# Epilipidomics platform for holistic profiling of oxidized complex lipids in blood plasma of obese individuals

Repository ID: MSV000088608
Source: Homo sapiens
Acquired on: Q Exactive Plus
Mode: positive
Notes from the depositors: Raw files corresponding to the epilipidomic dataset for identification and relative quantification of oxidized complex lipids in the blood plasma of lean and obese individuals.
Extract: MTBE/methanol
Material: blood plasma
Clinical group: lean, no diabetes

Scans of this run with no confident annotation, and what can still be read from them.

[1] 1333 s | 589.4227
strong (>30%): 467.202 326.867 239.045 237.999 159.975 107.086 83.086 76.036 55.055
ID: Ion formula probably C32H62O7P+. This scan alone may not settle the call.

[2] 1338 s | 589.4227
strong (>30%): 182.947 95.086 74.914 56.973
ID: Ion formula probably C32H62O7P+. This scan alone may not settle the call.

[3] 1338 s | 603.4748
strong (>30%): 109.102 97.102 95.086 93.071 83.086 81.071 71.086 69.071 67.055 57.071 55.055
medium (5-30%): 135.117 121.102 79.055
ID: Fragments with one fitting formula: 135.117 C10H15+, 121.102 C9H13+, 109.102 C8H13+, 97.102 C7H13+, 95.086 C7H11+, 93.071 C7H9+, 83.086 C6H11+, 81.071 C6H9+, 71.086 C5H11+.

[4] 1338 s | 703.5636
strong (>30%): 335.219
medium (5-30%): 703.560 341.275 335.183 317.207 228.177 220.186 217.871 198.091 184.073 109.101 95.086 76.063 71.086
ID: Ion formula probably C45H76NaO4+.

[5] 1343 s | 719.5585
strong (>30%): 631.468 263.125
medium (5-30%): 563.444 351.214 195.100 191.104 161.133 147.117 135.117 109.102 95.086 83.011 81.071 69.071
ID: Ion formula probably C45H76NaO5+.

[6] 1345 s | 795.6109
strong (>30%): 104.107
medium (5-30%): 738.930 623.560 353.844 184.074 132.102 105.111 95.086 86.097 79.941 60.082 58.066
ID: Fragments with one fitting formula: 132.102 C6H14NO2+, 104.107 C5H14NO+, 95.086 C7H11+, 86.097 C5H12N+. Commonly read as 104.107 (choline), though other structures fit.

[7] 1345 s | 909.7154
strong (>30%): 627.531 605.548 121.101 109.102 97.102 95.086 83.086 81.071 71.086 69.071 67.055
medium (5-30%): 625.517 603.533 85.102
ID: Ion formula probably C55H98NaO8+.
Assigned peaks: 67.055 C5H7+ | 69.071 C5H9+ | 71.086 C5H11+ | 81.071 C6H9+ | 83.086 C6H11+ | 85.102 C6H13+ | 95.086 C7H11+ | 97.102 C7H13+ | 109.102 C8H13+ | 121.101 C9H13+

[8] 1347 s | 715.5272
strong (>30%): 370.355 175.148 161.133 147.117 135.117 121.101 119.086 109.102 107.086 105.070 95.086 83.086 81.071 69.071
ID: Fragments with one fitting formula: 135.117 C10H15+, 121.101 C9H13+, 119.086 C9H11+, 109.102 C8H13+, 107.086 C8H11+, 105.070 C8H9+, 95.086 C7H11+, 83.086 C6H11+, 81.071 C6H9+.

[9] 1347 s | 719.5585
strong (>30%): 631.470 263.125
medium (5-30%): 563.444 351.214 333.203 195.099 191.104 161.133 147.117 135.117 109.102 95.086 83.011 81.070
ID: Ion formula probably C45H76NaO5+.

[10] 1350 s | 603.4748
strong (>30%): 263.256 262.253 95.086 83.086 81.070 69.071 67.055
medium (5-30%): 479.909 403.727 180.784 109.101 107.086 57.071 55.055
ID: Fragments with one fitting formula: 109.101 C8H13+, 107.086 C8H11+, 95.086 C7H11+, 83.086 C6H11+, 81.070 C6H9+, 67.055 C5H7+.

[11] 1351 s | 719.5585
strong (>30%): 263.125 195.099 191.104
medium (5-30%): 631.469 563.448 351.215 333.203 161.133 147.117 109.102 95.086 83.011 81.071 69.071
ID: Ion formula probably C45H76NaO5+.
Assigned peaks: 69.071 C5H9+ | 81.071 C6H9+ | 83.011 C2H4NaO2+ | 95.086 C7H11+ | 109.102 C8H13+ | 147.117 C11H15+ | 161.133 C12H17+ | 191.104 C10H16NaO2+ | 195.099 C9H16NaO3+ | 351.215 C18H32NaO5+ | 563.448 C38H59O3+

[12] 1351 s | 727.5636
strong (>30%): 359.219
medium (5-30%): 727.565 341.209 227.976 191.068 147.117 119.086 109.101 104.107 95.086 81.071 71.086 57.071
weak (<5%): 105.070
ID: Ion formula probably C47H76NaO4+.

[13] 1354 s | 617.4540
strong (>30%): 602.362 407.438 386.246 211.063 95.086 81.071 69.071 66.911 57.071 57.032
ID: A weak lead: PA 31:0, C34H67O8P, [M+H-H2O]+.

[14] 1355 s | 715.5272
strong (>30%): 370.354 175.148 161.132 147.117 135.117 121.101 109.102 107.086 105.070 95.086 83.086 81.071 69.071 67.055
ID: Fragments with one fitting formula: 121.101 C9H13+, 109.102 C8H13+, 107.086 C8H11+, 105.070 C8H9+, 95.086 C7H11+, 83.086 C6H11+, 81.071 C6H9+, 69.071 C5H9+.

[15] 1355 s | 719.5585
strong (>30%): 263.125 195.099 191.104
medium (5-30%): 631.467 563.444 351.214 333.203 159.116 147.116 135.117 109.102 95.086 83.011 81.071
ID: Ion formula probably C45H76NaO5+.

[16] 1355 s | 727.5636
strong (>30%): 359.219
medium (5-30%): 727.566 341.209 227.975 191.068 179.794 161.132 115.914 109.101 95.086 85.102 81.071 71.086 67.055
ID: Ion formula probably C47H76NaO4+.

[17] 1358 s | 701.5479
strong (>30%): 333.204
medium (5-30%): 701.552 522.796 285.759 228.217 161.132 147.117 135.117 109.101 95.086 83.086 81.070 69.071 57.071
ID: Ion formula probably C45H74NaO4+.

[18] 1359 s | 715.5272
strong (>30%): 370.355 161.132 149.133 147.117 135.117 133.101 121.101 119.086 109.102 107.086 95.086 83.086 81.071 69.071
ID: Fragments with one fitting formula: 149.133 C11H17+, 133.101 C10H13+, 121.101 C9H13+, 119.086 C9H11+, 109.102 C8H13+, 107.086 C8H11+, 95.086 C7H11+, 83.086 C6H11+, 81.071 C6H9+.

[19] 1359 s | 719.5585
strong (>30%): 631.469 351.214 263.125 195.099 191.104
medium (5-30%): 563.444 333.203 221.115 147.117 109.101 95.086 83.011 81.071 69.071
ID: Ion formula probably C45H76NaO5+.
Assigned peaks: 69.071 C5H9+ | 81.071 C6H9+ | 83.011 C2H4NaO2+ | 95.086 C7H11+ | 109.101 C8H13+ | 147.117 C11H15+ | 191.104 C10H16NaO2+ | 195.099 C9H16NaO3+ | 221.115 C11H18NaO3+

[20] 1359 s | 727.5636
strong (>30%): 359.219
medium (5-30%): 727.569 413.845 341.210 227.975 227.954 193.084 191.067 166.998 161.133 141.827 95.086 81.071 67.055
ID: Fragments with one fitting formula: 161.133 C12H17+, 95.086 C7H11+, 81.071 C6H9+.

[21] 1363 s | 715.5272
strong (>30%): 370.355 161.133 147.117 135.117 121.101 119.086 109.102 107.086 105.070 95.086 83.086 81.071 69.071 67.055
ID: Fragments with one fitting formula: 121.101 C9H13+, 119.086 C9H11+, 109.102 C8H13+, 107.086 C8H11+, 105.070 C8H9+, 95.086 C7H11+, 83.086 C6H11+, 81.071 C6H9+, 67.055 C5H7+.

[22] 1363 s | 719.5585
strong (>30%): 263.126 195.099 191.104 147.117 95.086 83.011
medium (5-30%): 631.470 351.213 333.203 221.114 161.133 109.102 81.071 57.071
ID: Ion formula probably C45H76NaO5+.
Assigned peaks: 57.071 C4H9+ | 81.071 C6H9+ | 83.011 C2H4NaO2+ | 95.086 C7H11+ | 109.102 C8H13+ | 147.117 C11H15+ | 161.133 C12H17+ | 191.104 C10H16NaO2+ | 195.099 C9H16NaO3+ | 263.126 C13H20NaO4+

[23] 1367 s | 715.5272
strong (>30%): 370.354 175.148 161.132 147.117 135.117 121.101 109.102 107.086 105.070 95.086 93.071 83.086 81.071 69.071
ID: Fragments with one fitting formula: 135.117 C10H15+, 121.101 C9H13+, 109.102 C8H13+, 107.086 C8H11+, 105.070 C8H9+, 95.086 C7H11+, 93.071 C7H9+, 83.086 C6H11+, 81.071 C6H9+, 69.071 C5H9+.

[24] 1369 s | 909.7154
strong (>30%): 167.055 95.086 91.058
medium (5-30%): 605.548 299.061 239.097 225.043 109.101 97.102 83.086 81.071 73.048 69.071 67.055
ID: Fragments with one fitting formula: 109.101 C8H13+, 97.102 C7H13+, 95.086 C7H11+, 83.086 C6H11+, 81.071 C6H9+.

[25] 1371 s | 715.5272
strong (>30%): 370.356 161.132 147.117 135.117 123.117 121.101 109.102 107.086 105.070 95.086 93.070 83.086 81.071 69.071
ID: Fragments with one fitting formula: 123.117 C9H15+, 121.101 C9H13+, 109.102 C8H13+, 107.086 C8H11+, 105.070 C8H9+, 95.086 C7H11+, 93.070 C7H9+, 83.086 C6H11+, 81.071 C6H9+.

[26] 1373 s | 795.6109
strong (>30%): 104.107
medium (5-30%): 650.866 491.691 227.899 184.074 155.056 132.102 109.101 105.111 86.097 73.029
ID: Fragments with one fitting formula: 109.101 C8H13+, 104.107 C5H14NO+, 86.097 C5H12N+. Commonly read as 104.107 (choline), though other structures fit.

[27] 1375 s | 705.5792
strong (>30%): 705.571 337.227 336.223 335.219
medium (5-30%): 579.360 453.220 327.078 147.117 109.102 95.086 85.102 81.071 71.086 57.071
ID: Fragments with one fitting formula: 147.117 C11H15+, 109.102 C8H13+, 95.086 C7H11+, 85.102 C6H13+.

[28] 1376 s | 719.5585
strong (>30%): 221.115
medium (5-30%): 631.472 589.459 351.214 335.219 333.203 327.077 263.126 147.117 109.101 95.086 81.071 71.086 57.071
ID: Fragments with one fitting formula: 109.101 C8H13+, 95.086 C7H11+, 81.071 C6H9+, 71.086 C5H11+.

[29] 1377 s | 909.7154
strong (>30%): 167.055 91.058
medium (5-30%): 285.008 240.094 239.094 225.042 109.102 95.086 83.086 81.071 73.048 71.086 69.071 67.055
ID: Fragments with one fitting formula: 109.102 C8H13+, 95.086 C7H11+, 83.086 C6H11+, 81.071 C6H9+, 71.086 C5H11+.
